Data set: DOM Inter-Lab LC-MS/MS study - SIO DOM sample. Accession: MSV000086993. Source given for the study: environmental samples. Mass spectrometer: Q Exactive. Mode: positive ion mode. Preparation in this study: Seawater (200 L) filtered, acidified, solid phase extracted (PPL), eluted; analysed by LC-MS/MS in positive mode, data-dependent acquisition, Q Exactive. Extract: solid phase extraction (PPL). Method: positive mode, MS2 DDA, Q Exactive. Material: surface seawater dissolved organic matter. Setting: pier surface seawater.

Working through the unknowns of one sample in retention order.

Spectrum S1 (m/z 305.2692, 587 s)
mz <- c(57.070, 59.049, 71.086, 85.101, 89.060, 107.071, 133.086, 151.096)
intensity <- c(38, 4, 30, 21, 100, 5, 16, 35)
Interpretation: [M+H]+ of C17H36O4; probably 2-[2-(2-undecoxyethoxy)ethoxy]ethanol, CCCCCCCCCCCOCCOCCOCCO or a near isomer. Likely class: Organooxygen compounds. (p = 0.71).
Annotated peaks: 151.096: C6H15O4+; 107.071: C4H11O3+; 85.101: C6H13+; 71.086: C5H11+; 59.049: C3H7O+; 57.070: C4H9+
Ranked candidates for C17H36O4 [M+H]+: 2-[2-(2-undecoxyethoxy)ethoxy]ethanol, CCCCCCCCCCCOCCOCCOCCO, p=71%; 2-[2-[2-(2-methyldecoxy)ethoxy]ethoxy]ethanol, CCCCCCCCC(C)COCCOCCOCCO, p=4%; not listed, p=25%

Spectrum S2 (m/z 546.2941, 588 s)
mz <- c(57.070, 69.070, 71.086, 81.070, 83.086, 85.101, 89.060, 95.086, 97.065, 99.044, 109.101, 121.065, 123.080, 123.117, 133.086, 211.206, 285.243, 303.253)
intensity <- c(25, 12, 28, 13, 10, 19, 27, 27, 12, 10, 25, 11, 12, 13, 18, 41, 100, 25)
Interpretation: C23H48NO11S+; most likely C23H44O11S as [M+NH4]+. No structure assigned. Likely class: Glycerolipids. (p = 0.81).
Annotated peaks: 303.253: C17H35O4+; 285.243: C17H33O3+; 211.206: C14H27O+; 133.086: C6H13O3+; 123.117: C9H15+; 121.065: C8H9O+; 109.101: C8H13+; 99.044: C5H7O2+; 97.065: C6H9O+; 95.086: C7H11+; 89.060: C4H9O2+; 85.101: C6H13+; 83.086: C6H11+; 81.070: C6H9+; 71.086: C5H11+; 69.070: C5H9+; 57.070: C4H9+

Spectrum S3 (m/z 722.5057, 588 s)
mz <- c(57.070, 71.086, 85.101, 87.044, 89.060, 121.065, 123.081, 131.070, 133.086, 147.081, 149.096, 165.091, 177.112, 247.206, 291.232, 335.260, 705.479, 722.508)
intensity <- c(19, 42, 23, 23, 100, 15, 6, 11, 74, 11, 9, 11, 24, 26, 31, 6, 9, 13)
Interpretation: [M+NH4]+ of C37H68O12; a weak lead is CCCCCCCCCc1ccc(OCCOCCOCCOCCOCCOCCOCCOCCOCCOCCOCCO)cc1 or something close to it. Likely class: Phenol ethers. (p = 0.52).
Annotated peaks: 722.508: precursor; 705.479: C37H69O12+; 291.232: C19H31O2+; 247.206: C17H27O+; 177.112: C8H17O4+; 165.091: C10H13O2+; 149.096: C10H13O+; 147.081: C10H11O+; 133.086: C6H13O3+; 131.070: C6H11O3+; 121.065: C8H9O+; 89.060: C4H9O2+; 87.044: C4H7O2+; 85.101: C6H13+; 71.086: C5H11+; 57.070: C4H9+
Ranked candidates for C37H68O12 [M+NH4]+: CCCCCCCCCc1ccc(OCCOCCOCCOCCOCCOCCOCCOCCOCCOCCOCCO)cc1, p=37%; CCCCCCC(C)(C)c1ccc(OCCOCCOCCOCCOCCOCCOCCOCCOCCOCCOCCO)cc1, p=11%; CCC(C)CCC(CC)c1ccc(OCCOCCOCCOCCOCCOCCOCCOCCOCCOCCOCCO)cc1, p=6%; not listed, p=46%

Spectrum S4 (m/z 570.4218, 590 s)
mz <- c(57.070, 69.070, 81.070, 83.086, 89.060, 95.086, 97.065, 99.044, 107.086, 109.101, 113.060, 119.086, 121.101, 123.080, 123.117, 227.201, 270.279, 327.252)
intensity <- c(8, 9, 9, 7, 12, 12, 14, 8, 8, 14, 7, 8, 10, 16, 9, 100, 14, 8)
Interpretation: [M+NH4]+ of C28H56O10; probably CCCCCCCCCCCC(=O)OCCOCCOCCOCCOCCOCCOCCOCCO or a near isomer. (p = 0.71).
Annotated peaks: 270.279: C17H36NO+; 227.201: C14H27O2+; 123.117: C9H15+; 119.086: C9H11+; 113.060: C6H9O2+; 109.101: C8H13+; 107.086: C8H11+; 99.044: C5H7O2+; 97.065: C6H9O+; 95.086: C7H11+; 89.060: C4H9O2+; 83.086: C6H11+; 81.070: C6H9+; 69.070: C5H9+; 57.070: C4H9+
Ranked candidates for C28H56O10 [M+NH4]+: CCCCCCCCCCCC(=O)OCCOCCOCCOCCOCCOCCOCCOCCO, p=71%; not listed, p=29%

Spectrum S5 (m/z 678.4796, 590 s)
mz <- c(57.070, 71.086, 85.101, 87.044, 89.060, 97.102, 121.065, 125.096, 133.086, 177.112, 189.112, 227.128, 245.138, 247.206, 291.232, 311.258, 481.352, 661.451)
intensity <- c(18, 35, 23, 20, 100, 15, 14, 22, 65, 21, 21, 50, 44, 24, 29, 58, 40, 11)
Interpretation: [M+NH4]+ of C35H64O11; a weak lead is CCCCCCCCCc1ccc(OCCOCCOCCOCCOCCOCCOCCOCCOCCOCCO)cc1 or something close to it. This scan alone may not settle the call. (p = 0.50).
Annotated peaks: 661.451: C35H65O11+; 311.258: C19H35O3+; 291.232: C19H31O2+; 247.206: C17H27O+; 245.138: C12H21O5+; 227.128: C12H19O4+; 189.112: C9H17O4+; 177.112: C8H17O4+; 133.086: C6H13O3+; 125.096: C8H13O+; 121.065: C8H9O+; 97.102: C7H13+; 89.060: C4H9O2+; 87.044: C4H7O2+; 85.101: C6H13+; 71.086: C5H11+; 57.070: C4H9+
Ranked candidates for C35H64O11 [M+NH4]+: CCCCCCCCCc1ccc(OCCOCCOCCOCCOCCOCCOCCOCCOCCOCCO)cc1, p=14%; CCCCCCC(C)(C)c1ccc(OCCOCCOCCOCCOCCOCCOCCOCCOCCOCCO)cc1, p=11%; CC(C)CC(C)CC(C)c1ccc(OCCOCCOCCOCCOCCOCCOCCOCCOCCOCCO)cc1, p=5%; not listed, p=70%

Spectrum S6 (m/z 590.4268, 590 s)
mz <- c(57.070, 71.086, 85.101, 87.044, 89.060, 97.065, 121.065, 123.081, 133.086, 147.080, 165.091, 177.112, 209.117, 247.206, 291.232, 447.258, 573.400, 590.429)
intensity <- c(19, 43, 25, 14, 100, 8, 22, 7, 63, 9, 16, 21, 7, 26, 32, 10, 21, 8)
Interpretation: [M+NH4]+ of C31H56O9; a weak lead is CCCCCCCCCc1ccc(OCCOCCOCCOCCOCCOCCOCCOCCO)cc1 or something close to it. Likely class: Phenol ethers. (p = 0.52).
Annotated peaks: 590.429: precursor; 573.400: C31H57O9+; 447.258: C22H39O9+; 291.232: C19H31O2+; 247.206: C17H27O+; 209.117: C12H17O3+; 165.091: C10H13O2+; 147.080: C10H11O+; 121.065: C8H9O+; 97.065: C6H9O+; 87.044: C4H7O2+; 85.101: C6H13+; 71.086: C5H11+; 57.070: C4H9+
Ranked candidates for C31H56O9 [M+NH4]+: CCCCCCCCCc1ccc(OCCOCCOCCOCCOCCOCCOCCOCCO)cc1, p=30%; CCCCCCC(C)(C)c1ccc(OCCOCCOCCOCCOCCOCCOCCOCCO)cc1, p=20%; not listed, p=50%

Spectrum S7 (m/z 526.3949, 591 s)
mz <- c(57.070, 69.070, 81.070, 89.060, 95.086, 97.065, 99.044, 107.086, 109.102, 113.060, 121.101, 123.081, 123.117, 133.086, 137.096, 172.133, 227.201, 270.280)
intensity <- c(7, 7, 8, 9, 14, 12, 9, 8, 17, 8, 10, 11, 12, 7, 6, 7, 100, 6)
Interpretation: Small ions: 172.133 C9H18NO2+, 137.096 C9H13O+, 133.086 C6H13O3+, 123.117 C9H15+, 113.060 C6H9O2+, 109.102 C8H13+, 107.086 C8H11+, 99.044 C5H7O2+, 97.065 C6H9O+, 95.086 C7H11+, 89.060 C4H9O2+, 81.070 C6H9+, 69.070 C5H9+, 57.070 C4H9+. Formula candidates: C26H56NO9+ (score 0.28, explains 100%).

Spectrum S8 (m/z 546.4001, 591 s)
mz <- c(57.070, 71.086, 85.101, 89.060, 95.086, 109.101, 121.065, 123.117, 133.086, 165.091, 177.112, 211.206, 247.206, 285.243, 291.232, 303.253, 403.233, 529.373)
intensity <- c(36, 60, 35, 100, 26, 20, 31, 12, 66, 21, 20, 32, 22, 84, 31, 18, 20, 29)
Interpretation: Tentatively CCCCCCCCCc1ccc(OCCOCCOCCOCCOCCOCCOCCO)cc1 (C29H52O8, [M+NH4]+). (p = 0.63).
Annotated peaks: 529.373: C29H53O8+; 403.233: C20H35O8+; 303.253: C17H35O4+; 291.232: C19H31O2+; 285.243: C17H33O3+; 247.206: C17H27O+; 211.206: C14H27O+; 165.091: C10H13O2+; 123.117: C9H15+; 121.065: C8H9O+; 109.101: C8H13+; 95.086: C7H11+; 85.101: C6H13+; 71.086: C5H11+; 57.070: C4H9+
Ranked candidates for C29H52O8 [M+NH4]+: CCCCCCCCCc1ccc(OCCOCCOCCOCCOCCOCCOCCO)cc1, p=63%; CCCCCCCCCc1ccccc1OCCOCCOCCOCCOCCOCCOCCO, p=5%; CCCCCCC(C)(C)c1ccc(OCCOCCOCCOCCOCCOCCOCCO)cc1, p=4%; not listed, p=28%

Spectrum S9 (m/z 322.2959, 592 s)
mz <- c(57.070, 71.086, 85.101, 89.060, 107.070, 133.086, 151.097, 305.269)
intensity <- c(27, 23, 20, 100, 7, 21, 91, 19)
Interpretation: [M+NH4]+ of C17H36O4; probably 2-[2-(2-undecoxyethoxy)ethoxy]ethanol, CCCCCCCCCCCOCCOCCOCCO or a near isomer. Likely class: Organooxygen compounds. (p = 0.72).
Annotated peaks: 305.269: C17H37O4+; 151.097: C6H15O4+; 107.070: C4H11O3+; 85.101: C6H13+; 71.086: C5H11+; 57.070: C4H9+
Ranked candidates for C17H36O4 [M+NH4]+: 2-[2-(2-undecoxyethoxy)ethoxy]ethanol, CCCCCCCCCCCOCCOCCOCCO, p=72%; not listed, p=28%

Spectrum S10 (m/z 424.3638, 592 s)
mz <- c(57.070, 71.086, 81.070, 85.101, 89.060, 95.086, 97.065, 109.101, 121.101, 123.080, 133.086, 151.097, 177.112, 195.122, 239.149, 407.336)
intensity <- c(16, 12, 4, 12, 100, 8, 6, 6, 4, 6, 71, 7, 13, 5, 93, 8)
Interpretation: [M+NH4]+ of C22H46O6; a weak lead is Laureth-5, CCCCCCCCCCCCOCCOCCOCCOCCOCCO or something close to it. Likely class: Organooxygen compounds. (p = 0.68).
Annotated peaks: 407.336: C22H47O6+; 239.149: C10H23O6+; 195.122: C8H19O5+; 151.097: C6H15O4+; 109.101: C8H13+; 97.065: C6H9O+; 95.086: C7H11+; 85.101: C6H13+; 81.070: C6H9+; 71.086: C5H11+; 57.070: C4H9+
Ranked candidates for C22H46O6 [M+NH4]+: Laureth-5, CCCCCCCCCCCCOCCOCCOCCOCCOCCO, p=68%; CCCCCCC(C)CCCCOCCOCCOCCOCCOCCO, p=4%; CCCCCCCC(C)CCCOCCOCCOCCOCCOCCO, p=3%; not listed, p=25%

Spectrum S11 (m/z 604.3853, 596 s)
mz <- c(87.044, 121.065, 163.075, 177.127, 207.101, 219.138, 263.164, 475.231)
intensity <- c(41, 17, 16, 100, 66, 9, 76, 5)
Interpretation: [M+NH4]+ of C34H50O8, probably Cc1cc(CCC(=O)OCCOCCOCCOC(=O)CCc2cc(C)c(O)c(C(C)(C)C)c2)cc(C(C)(C)C)c1O. Likely class: Benzene and substituted derivatives. (p = 0.84).
Annotated peaks: 263.164: C16H23O3+ from *CCOC(=O)CCc1cc(C)c(O)c(C(C)(C)C)c1; 219.138: C14H19O2+ from *C(=O)CCc1cc(C)c(O)c(C(C)(C)C)c1; 207.101: C12H15O3+; 177.127: C12H17O+ from *Cc1cc(C)c(O)c(C(C)(C)C)c1; 163.075: C10H11O2+; 121.065: C8H9O+; 87.044: C4H7O2+
Ranked candidates for C34H50O8 [M+NH4]+: Cc1cc(CCC(=O)OCCOCCOCCOC(=O)CCc2cc(C)c(O)c(C(C)(C)C)c2)cc(C(C)(C)C)c1O, p=84%; not listed, p=16%

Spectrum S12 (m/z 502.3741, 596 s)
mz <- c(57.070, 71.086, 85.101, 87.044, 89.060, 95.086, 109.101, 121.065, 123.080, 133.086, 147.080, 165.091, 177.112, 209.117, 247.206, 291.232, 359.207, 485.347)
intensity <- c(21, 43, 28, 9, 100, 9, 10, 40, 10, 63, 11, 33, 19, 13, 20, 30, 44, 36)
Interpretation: [M+NH4]+ of C27H48O7; a weak lead is CCCCCCCCCc1ccc(OCCOCCOCCOCCOCCOCCO)cc1 or something close to it. Likely class: Benzene and substituted derivatives. (p = 0.51).
Annotated peaks: 485.347: C27H49O7+; 359.207: C18H31O7+; 247.206: C17H27O+; 209.117: C12H17O3+; 165.091: C10H13O2+; 147.080: C10H11O+; 121.065: C8H9O+; 109.101: C8H13+; 95.086: C7H11+; 87.044: C4H7O2+; 85.101: C6H13+; 71.086: C5H11+; 57.070: C4H9+
Ranked candidates for C27H48O7 [M+NH4]+: CCCCCCC(C)(C)c1ccc(OCCOCCOCCOCCOCCOCCO)cc1, p=21%; CCCCCCCCCc1ccc(OCCOCCOCCOCCOCCOCCO)cc1, p=14%; not listed, p=65%

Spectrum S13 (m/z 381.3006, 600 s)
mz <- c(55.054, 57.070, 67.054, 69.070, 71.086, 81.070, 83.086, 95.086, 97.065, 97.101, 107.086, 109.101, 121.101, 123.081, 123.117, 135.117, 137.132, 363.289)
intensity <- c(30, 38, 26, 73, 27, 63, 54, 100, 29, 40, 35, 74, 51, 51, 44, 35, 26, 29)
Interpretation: Best ion formula, uncertain: C23H41O4+.
Annotated peaks: 363.289: C23H39O3+; 137.132: C10H17+; 135.117: C10H15+; 123.117: C9H15+; 109.101: C8H13+; 107.086: C8H11+; 97.101: C7H13+; 97.065: C6H9O+; 95.086: C7H11+; 83.086: C6H11+; 81.070: C6H9+; 71.086: C5H11+; 69.070: C5H9+; 67.054: C5H7+; 57.070: C4H9+; 55.054: C4H7+

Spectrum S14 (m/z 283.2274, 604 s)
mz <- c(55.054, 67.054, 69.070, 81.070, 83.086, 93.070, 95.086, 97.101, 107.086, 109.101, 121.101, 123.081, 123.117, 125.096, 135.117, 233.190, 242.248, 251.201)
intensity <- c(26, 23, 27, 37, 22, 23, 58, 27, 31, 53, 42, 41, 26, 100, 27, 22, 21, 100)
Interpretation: Tentatively the lipid FA 16:2;O methyl ester (C17H30O3, [M+H]+). (p = 0.59).
Annotated peaks: 251.201: C16H27O2+; 233.190: C16H25O+; 135.117: C10H15+; 125.096: C8H13O+; 123.117: C9H15+; 109.101: C8H13+; 107.086: C8H11+; 97.101: C7H13+; 95.086: C7H11+; 93.070: C7H9+; 83.086: C6H11+; 81.070: C6H9+; 69.070: C5H9+; 67.054: C5H7+; 55.054: C4H7+

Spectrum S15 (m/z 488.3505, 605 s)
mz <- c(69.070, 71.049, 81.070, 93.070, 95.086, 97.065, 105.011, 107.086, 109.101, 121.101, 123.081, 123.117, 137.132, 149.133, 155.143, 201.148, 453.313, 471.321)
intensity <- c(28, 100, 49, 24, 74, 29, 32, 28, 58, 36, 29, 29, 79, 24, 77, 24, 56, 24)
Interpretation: Precursor loses H2O + NH3 to 453.313. Small ions: 155.143 C10H19O+, 149.133 C11H17+, 137.132 C10H17+, 123.117 C9H15+, 109.101 C8H13+, 107.086 C8H11+, 97.065 C6H9O+, 95.086 C7H11+, 93.070 C7H9+, 81.070 C6H9+, 71.049 C4H7O+, 69.070 C5H9+. Formula candidates: C28H46N3O4+ (score 0.48, explains 95%); C26H51NO5P+ (score 0.48, explains 92%).

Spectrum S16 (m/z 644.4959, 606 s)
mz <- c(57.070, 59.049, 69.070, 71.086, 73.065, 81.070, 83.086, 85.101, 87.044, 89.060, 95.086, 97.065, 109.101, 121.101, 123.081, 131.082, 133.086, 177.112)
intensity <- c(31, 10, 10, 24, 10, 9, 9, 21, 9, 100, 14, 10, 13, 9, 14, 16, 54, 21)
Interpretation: Small ions: 133.086 C6H13O3+, 131.082 C5H11N2O2+, 109.101 C8H13+, 97.065 C6H9O+, 95.086 C7H11+, 89.060 C4H9O2+, 87.044 C4H7O2+, 85.101 C6H13+, 83.086 C6H11+, 81.070 C6H9+, 73.065 C4H9O+, 71.086 C5H11+, 69.070 C5H9+, 59.049 C3H7O+, 57.070 C4H9+. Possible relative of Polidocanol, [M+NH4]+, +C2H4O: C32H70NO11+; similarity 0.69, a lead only.

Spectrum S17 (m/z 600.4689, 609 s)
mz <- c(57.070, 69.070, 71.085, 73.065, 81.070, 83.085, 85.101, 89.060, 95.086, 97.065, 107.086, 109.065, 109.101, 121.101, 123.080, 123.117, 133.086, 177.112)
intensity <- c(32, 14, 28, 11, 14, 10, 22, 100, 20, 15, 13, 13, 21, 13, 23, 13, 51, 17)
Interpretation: Best ion formula, uncertain: C30H66NO10+. The call may need more than this one scan. (p = 0.70).
Annotated peaks: 177.112: C8H17O4+; 133.086: C6H13O3+; 123.117: C9H15+; 109.101: C8H13+; 109.065: C7H9O+; 107.086: C8H11+; 97.065: C6H9O+; 95.086: C7H11+; 89.060: C4H9O2+; 85.101: C6H13+; 83.085: C6H11+; 81.070: C6H9+; 73.065: C4H9O+; 71.085: C5H11+; 69.070: C5H9+; 57.070: C4H9+
Ranked candidates for C30H62O10 [M+NH4]+: Polidocanol, CCCCCCCCCCCCOCCOCCOCCOCCOCCOCCOCCOCCOCCO, p=19%; CCCCCCCCCCC(C)OCCOCCOCCOCCOCCOCCOCCOCCOCCO (in silico), p=4%; not listed, p=77%

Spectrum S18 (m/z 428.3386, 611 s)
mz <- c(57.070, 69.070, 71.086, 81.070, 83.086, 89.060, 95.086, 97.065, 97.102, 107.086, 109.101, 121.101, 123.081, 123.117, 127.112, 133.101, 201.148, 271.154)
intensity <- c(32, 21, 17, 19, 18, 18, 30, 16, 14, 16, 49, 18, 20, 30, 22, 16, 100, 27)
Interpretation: C24H46NO5+; most likely C24H42O5 as [M+NH4]+. No structure assigned. (p = 0.90).
Annotated peaks: 271.154: C14H23O5+; 201.148: C11H21O3+; 133.101: C10H13+; 127.112: C8H15O+; 123.117: C9H15+; 109.101: C8H13+; 107.086: C8H11+; 97.102: C7H13+; 97.065: C6H9O+; 95.086: C7H11+; 83.086: C6H11+; 81.070: C6H9+; 71.086: C5H11+; 69.070: C5H9+; 57.070: C4H9+

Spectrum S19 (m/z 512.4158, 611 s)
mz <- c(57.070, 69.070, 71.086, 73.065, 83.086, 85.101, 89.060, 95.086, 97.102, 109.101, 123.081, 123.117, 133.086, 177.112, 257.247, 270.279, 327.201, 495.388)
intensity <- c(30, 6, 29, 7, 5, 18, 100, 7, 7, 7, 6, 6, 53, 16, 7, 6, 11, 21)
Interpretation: [M+NH4]+ of C26H54O8; a weak lead is Dodecylheptaglycol, CCCCCCCCCCCCOCCOCCOCCOCCOCCOCCOCCO or something close to it. Likely class: Organooxygen compounds. (p = 0.51).
Annotated peaks: 495.388: C26H55O8+; 327.201: C14H31O8+; 270.279: C17H36NO+; 257.247: C16H33O2+; 177.112: C8H17O4+; 133.086: C6H13O3+; 123.117: C9H15+; 109.101: C8H13+; 97.102: C7H13+; 95.086: C7H11+; 89.060: C4H9O2+; 85.101: C6H13+; 83.086: C6H11+; 73.065: C4H9O+; 71.086: C5H11+; 69.070: C5H9+; 57.070: C4H9+
Ranked candidates for C26H54O8 [M+NH4]+: Dodecylheptaglycol, CCCCCCCCCCCCOCCOCCOCCOCCOCCOCCOCCO, p=51%; not listed, p=49%

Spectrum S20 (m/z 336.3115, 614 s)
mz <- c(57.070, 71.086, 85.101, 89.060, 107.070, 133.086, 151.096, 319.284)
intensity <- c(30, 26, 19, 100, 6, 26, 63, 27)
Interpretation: [M+NH4]+ of C18H38O4; probably Triethylene Glycol Monododecyl Ether, CCCCCCCCCCCCOCCOCCOCCO or a near isomer. Likely class: Organooxygen compounds. (p = 0.70).
Annotated peaks: 319.284: C18H39O4+; 151.096: C6H15O4+; 107.070: C4H11O3+; 85.101: C6H13+; 71.086: C5H11+; 57.070: C4H9+
Ranked candidates for C18H38O4 [M+NH4]+: Triethylene Glycol Monododecyl Ether, CCCCCCCCCCCCOCCOCCOCCO, p=70%; 2-[2-[2-(10-methylundecoxy)ethoxy]ethoxy]ethanol, CC(C)CCCCCCCCCOCCOCCOCCO, p=6%; 2-[2-[2-(3-methylundecoxy)ethoxy]ethoxy]ethanol, CCCCCCCCC(C)CCOCCOCCOCCO, p=5%; 2-[2-[2-(9-methylundecoxy)ethoxy]ethoxy]ethanol, CCC(C)CCCCCCCCOCCOCCOCCO, p=4%; 2-[2-[2-(5-methylundecoxy)ethoxy]ethoxy]ethanol, CCCCCCC(C)CCCCOCCOCCOCCO, p=3%; not listed, p=12%

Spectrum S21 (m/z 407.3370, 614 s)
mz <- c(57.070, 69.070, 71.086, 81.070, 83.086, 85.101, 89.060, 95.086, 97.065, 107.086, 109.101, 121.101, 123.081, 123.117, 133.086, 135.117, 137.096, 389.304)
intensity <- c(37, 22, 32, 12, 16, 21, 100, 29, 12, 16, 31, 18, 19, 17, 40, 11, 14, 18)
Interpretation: Best ion formula, uncertain: C22H47O6+. (p = 0.66).
Annotated peaks: 137.096: C9H13O+; 135.117: C10H15+; 123.117: C9H15+; 109.101: C8H13+; 107.086: C8H11+; 97.065: C6H9O+; 95.086: C7H11+; 85.101: C6H13+; 83.086: C6H11+; 81.070: C6H9+; 71.086: C5H11+; 69.070: C5H9+; 57.070: C4H9+
Ranked candidates for C22H46O6 [M+H]+: Laureth-5, CCCCCCCCCCCCOCCOCCOCCOCCOCCO, p=18%; CCCCCCCCCCCCC(O)COCCOCCOCCOCCO, p=8%; not listed, p=74%

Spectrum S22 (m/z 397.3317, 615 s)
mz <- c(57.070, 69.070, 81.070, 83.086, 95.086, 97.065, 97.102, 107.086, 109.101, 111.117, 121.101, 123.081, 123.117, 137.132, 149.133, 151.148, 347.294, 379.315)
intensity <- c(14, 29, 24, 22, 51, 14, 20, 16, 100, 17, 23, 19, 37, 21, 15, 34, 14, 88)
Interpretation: C24H45O4+; most likely C24H44O4 as [M+H]+. No structure assigned. (p = 0.81).
Annotated peaks: 347.294: C23H39O2+; 151.148: C11H19+; 149.133: C11H17+; 137.132: C10H17+; 123.117: C9H15+; 111.117: C8H15+; 109.101: C8H13+; 107.086: C8H11+; 97.102: C7H13+; 97.065: C6H9O+; 95.086: C7H11+; 83.086: C6H11+; 81.070: C6H9+; 69.070: C5H9+; 57.070: C4H9+

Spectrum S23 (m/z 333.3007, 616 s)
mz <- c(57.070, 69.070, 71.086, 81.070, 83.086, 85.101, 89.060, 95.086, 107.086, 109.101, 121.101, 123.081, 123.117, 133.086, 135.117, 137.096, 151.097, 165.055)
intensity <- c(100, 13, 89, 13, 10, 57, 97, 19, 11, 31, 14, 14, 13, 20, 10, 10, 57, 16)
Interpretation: [M+H]+ of C19H40O4; a weak lead is 2-[2-(2-tridecoxyethoxy)ethoxy]ethanol, CCCCCCCCCCCCCOCCOCCOCCO or something close to it. Likely class: Organooxygen compounds. (p = 0.59).
Annotated peaks: 151.097: C6H15O4+; 137.096: C9H13O+; 135.117: C10H15+; 123.117: C9H15+; 109.101: C8H13+; 107.086: C8H11+; 95.086: C7H11+; 85.101: C6H13+; 83.086: C6H11+; 81.070: C6H9+; 71.086: C5H11+; 69.070: C5H9+; 57.070: C4H9+
Ranked candidates for C19H40O4 [M+H]+: 2-[2-(2-tridecoxyethoxy)ethoxy]ethanol, CCCCCCCCCCCCCOCCOCCOCCO, p=59%; 2-[2-[2-(11-methyldodecoxy)ethoxy]ethoxy]ethanol, CC(C)CCCCCCCCCCOCCOCCOCCO, p=4%; not listed, p=37%

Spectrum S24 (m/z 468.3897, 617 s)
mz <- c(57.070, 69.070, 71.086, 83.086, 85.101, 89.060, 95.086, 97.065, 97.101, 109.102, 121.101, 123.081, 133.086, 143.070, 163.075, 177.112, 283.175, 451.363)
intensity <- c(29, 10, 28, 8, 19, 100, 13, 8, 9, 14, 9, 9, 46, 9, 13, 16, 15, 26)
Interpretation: [M+NH4]+ of C24H50O7; a weak lead is Hexaethylene glycol monododecyl ether, CCCCCCCCCCCCOCCOCCOCCOCCOCCOCCO or something close to it. Likely class: Organooxygen compounds. (p = 0.53).
Annotated peaks: 451.363: C24H51O7+; 283.175: C12H27O7+; 163.075: C10H11O2+; 143.070: C7H11O3+; 109.102: C8H13+; 97.101: C7H13+; 97.065: C6H9O+; 95.086: C7H11+; 85.101: C6H13+; 83.086: C6H11+; 71.086: C5H11+; 69.070: C5H9+; 57.070: C4H9+
Ranked candidates for C24H50O7 [M+NH4]+: Hexaethylene glycol monododecyl ether, CCCCCCCCCCCCOCCOCCOCCOCCOCCOCCO, p=53%; not listed, p=47%

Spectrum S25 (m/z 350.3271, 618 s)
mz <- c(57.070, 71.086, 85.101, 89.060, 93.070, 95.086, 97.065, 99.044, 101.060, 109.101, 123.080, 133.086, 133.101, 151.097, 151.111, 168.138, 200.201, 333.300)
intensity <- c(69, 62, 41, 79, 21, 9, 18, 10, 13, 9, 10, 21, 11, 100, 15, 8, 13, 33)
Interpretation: [M+NH4]+ of C19H40O4; a weak lead is 2-[2-(2-tridecoxyethoxy)ethoxy]ethanol, CCCCCCCCCCCCCOCCOCCOCCO or something close to it. Likely class: Organooxygen compounds. (p = 0.54).
Annotated peaks: 333.300: C19H41O4+; 168.138: C10H18NO+; 151.111: C10H15O+; 151.097: C6H15O4+; 133.101: C10H13+; 109.101: C8H13+; 101.060: C5H9O2+; 99.044: C5H7O2+; 97.065: C6H9O+; 95.086: C7H11+; 93.070: C7H9+; 85.101: C6H13+; 71.086: C5H11+; 57.070: C4H9+
Ranked candidates for C19H40O4 [M+NH4]+: 2-[2-(2-tridecoxyethoxy)ethoxy]ethanol, CCCCCCCCCCCCCOCCOCCOCCO, p=54%; 2-[2-[2-(11-methyldodecoxy)ethoxy]ethoxy]ethanol, CC(C)CCCCCCCCCCOCCOCCOCCO, p=7%; not listed, p=39%
